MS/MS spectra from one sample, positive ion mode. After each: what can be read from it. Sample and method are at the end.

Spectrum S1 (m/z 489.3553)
[105.0704 : 11 "C8H9+" / 111.0833 : 5 / 117.0694 : 4 "C9H9+" / 119.0860 : 22 "C9H11+" / 121.0961 : 4 / 125.0922 : 5 / 127.1116 : 5 "C8H15O+" / 133.1007 : 22 / 143.1048 : 49 / 147.1161 : 10 "C11H15+" / 165.1645 : 5 / 175.1481 : 100 "C13H19+" / 176.1524 : 7 / 215.1765 : 11 / 308.2102 : 5 / 353.2244 : 5 / 355.2090 : 10 / 413.2522 : 9 / 415.2307 : 45 / 416.2304 : 5 / 419.1771 : 12 / 423.1748 : 6 / 426.1365 : 5 / 435.3284 : 8 / 436.3190 : 6 / 444.1457 : 5 / 453.3356 : 8 "C30H45O3+" / 471.3535 : 5]
Result: Best ion formula, uncertain: C30H49O5+. A better scan would help confirm this. Retention time: 325 s.
Possible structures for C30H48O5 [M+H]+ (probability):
- euscaphic acid, CC1CCC2(C(=O)O)CCC3(C)C(=CCC4C5(C)CC(O)C(O)C(C)(C)C5CCC43C)C2C1(C)O (0.08)
- Asiatic Acid, CC1CCC2(C(=O)O)CCC3(C)C(=CCC4C5(C)CC(O)C(O)C(C)(CO)C5CCC43C)C2C1C (0.07)
- none of these (0.85)

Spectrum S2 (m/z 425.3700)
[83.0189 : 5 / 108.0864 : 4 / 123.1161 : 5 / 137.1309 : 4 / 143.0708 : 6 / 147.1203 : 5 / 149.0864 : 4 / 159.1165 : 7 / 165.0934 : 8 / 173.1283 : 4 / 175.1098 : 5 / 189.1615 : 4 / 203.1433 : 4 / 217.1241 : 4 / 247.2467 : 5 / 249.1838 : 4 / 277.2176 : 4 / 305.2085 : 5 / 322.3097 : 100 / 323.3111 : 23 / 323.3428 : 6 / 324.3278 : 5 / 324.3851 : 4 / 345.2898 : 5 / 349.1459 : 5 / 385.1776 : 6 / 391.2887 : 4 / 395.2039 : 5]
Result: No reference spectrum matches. Formula: undetermined. Low-mass fragments fit 159.1165 C12H15+, 123.1161 C9H15+. Retention time: 359 s.

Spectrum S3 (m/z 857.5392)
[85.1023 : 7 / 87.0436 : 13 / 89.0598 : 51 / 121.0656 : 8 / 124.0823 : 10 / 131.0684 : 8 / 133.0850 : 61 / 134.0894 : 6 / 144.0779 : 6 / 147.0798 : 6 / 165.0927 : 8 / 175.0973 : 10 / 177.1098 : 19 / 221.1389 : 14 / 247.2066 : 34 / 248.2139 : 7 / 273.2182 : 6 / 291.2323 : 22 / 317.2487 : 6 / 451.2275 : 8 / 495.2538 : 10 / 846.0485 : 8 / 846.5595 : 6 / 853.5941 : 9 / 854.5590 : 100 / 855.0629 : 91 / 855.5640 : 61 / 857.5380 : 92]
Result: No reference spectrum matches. Formula: undetermined. Low-mass fragments fit 89.0598 C4H9O2+, 87.0436 C4H7O2+. Possible markers: 89.0598 (polyethylene glycol unit). Retention time: 369 s.

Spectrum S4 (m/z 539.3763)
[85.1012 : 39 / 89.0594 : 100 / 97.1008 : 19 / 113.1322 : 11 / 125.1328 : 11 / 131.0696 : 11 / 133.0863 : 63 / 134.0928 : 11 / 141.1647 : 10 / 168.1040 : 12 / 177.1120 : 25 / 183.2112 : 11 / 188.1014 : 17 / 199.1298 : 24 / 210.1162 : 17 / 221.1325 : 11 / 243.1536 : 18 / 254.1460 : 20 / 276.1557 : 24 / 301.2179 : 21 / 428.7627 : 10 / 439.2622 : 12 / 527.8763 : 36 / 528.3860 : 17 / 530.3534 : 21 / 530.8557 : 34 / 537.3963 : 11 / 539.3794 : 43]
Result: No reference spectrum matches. Formula: undetermined. Low-mass fragments fit 113.1322 C8H17+, 97.1008 C7H13+, 89.0594 C4H9O2+, 85.1012 C6H13+. Possible markers: 89.0594 (polyethylene glycol unit). Retention time: 404 s.

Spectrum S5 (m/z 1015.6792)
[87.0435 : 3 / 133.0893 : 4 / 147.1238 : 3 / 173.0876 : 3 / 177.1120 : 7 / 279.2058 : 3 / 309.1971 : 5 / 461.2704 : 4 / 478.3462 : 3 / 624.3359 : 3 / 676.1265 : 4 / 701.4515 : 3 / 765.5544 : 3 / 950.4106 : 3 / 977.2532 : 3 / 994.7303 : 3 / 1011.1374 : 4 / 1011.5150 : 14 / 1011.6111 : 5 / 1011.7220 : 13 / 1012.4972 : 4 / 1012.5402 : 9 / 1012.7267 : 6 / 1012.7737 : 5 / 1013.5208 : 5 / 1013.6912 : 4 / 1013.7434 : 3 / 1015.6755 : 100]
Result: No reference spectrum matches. Formula: undetermined. Low-mass fragments fit 147.1238 C5H15N4O+, 87.0435 C4H7O2+. Retention time: 404 s.

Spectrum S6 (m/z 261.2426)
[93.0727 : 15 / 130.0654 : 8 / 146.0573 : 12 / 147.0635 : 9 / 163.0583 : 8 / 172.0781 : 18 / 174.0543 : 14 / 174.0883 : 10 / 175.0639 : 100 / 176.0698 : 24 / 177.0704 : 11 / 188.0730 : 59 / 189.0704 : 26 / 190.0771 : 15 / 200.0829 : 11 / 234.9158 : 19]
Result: Best ion formula, uncertain: C15H33O3+. This ion alone may not settle the call. Retention time: 431 s.

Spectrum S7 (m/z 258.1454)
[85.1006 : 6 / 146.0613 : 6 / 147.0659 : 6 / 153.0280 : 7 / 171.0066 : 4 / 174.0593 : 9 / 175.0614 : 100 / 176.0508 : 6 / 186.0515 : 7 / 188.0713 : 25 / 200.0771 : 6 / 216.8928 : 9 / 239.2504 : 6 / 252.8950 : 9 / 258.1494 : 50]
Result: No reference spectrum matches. Formula: undetermined. Low-mass fragments fit 147.0659 C7H7N4+, 85.1006 C6H13+. Retention time: 466 s.

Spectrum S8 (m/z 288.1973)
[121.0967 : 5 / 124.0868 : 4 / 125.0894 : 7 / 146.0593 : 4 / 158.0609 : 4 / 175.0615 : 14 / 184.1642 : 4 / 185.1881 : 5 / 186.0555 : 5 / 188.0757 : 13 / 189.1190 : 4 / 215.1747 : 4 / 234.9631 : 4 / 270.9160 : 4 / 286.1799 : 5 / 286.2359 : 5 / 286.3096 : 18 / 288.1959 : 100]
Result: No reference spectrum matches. Formula: undetermined. Retention time: 470 s.

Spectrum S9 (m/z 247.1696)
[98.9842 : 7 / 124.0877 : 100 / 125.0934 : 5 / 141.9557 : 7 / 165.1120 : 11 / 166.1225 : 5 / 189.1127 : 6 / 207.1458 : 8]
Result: Possibly a dimer of the ion at 124.0877. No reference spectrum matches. Ranked ion formulas (unconfirmed): C16H23O2+ (score 0.39, explains 36%). Retention time: 498 s.

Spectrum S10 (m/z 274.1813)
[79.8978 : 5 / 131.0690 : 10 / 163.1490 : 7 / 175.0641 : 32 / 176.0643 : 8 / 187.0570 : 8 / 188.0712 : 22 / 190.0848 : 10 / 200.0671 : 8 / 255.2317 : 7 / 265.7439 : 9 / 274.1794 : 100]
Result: Best ion formula, uncertain: C17H24NO2+. A better scan would help confirm this. Retention time: 501 s.

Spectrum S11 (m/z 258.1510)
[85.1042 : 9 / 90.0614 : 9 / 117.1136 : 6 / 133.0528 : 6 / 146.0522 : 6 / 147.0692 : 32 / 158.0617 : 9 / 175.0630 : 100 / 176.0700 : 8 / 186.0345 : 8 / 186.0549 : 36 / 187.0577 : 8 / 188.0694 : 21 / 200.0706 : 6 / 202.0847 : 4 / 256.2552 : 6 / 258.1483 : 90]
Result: Reads as calcium adduct ion (CaC13H25NNa+). Retention time: 517 s.

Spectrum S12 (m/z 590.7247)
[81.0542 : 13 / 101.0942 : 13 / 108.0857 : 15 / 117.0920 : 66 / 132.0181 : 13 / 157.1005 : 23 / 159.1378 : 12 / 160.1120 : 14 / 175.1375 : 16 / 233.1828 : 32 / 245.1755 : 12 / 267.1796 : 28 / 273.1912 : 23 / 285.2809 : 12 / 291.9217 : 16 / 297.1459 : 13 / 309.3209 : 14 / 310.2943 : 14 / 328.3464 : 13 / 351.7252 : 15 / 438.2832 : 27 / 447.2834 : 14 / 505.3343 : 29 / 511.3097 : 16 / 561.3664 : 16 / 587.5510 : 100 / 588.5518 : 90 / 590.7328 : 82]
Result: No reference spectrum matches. Formula: undetermined. Low-mass fragments fit 160.1120 C11H14N+, 159.1378 C9H19O2+, 157.1005 C12H13+. Retention time: 556 s.

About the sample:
Sample origin: Homo sapiens
MS platform: maXis impact HD
Extract: 90% ethanol-water
Material: stool (fecal swab)
Method: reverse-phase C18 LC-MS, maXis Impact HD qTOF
Study: American Gut Phase 1 - Metabolomics
